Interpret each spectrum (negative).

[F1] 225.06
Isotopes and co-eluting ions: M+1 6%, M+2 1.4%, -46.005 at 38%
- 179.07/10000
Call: Best ion formula, uncertain: C7H13O8-. This scan alone may not settle the call. Retention time: 11.8 min. CE 35.

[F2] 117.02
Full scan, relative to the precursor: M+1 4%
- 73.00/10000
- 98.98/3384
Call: Best ion formula, uncertain: C4H5O4-. This scan alone may not settle the call. Retention time: 11.8 min. CE 35.

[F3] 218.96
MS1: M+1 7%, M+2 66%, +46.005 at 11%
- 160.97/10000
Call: Best ion formula, uncertain: C8H5Cl2O3-. Retention time: 11.8 min. CE 35.

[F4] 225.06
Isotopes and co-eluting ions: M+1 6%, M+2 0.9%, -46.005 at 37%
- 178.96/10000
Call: Best ion formula, uncertain: C7H13O8-. This scan alone may not settle the call. Retention time: 11.8 min. CE 35.

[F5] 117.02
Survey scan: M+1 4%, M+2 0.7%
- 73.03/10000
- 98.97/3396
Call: Ion C4H5O4-, likely [M-H]- of C4H6O4; structure open. Estimated probability 0.88. Retention time: 11.8 min. CE 35.
Candidates for C4H6O4 [M-H]-, with the chance of each: Succinic acid, O=C(O)CCC(=O)O, p=18%; Methylmalonic acid, CC(C(=O)O)C(=O)O, p=6%; 3-Methoxy-3-oxopropanoic acid, COC(=O)CC(=O)O, p=3%; none of these, p=73%

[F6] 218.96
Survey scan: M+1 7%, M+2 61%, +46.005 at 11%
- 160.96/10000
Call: Composition C8H5Cl2O3-; not identified further. Likely class: Benzene and substituted derivatives. Estimated probability 1.00. Retention time: 11.8 min. CE 35.

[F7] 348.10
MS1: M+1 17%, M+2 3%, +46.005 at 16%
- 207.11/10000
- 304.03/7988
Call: Best ion formula, uncertain: C16H18N3O4S-. This scan alone may not settle the call. Retention time: 11.8 min. CE 35.

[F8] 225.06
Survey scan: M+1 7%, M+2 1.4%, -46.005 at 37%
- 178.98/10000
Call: Best ion formula, uncertain: C7H13O8-. This scan alone may not settle the call. Retention time: 11.8 min. CE 35.

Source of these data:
Listed for the study as a whole: Jatropha curcas, blank sample
MS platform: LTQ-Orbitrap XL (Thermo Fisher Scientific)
This injection: isolate: KDRI2022_SE15_JC0002; dev stage: stage 2; organism: Jatropha curcas; tissue: fruit
Dataset: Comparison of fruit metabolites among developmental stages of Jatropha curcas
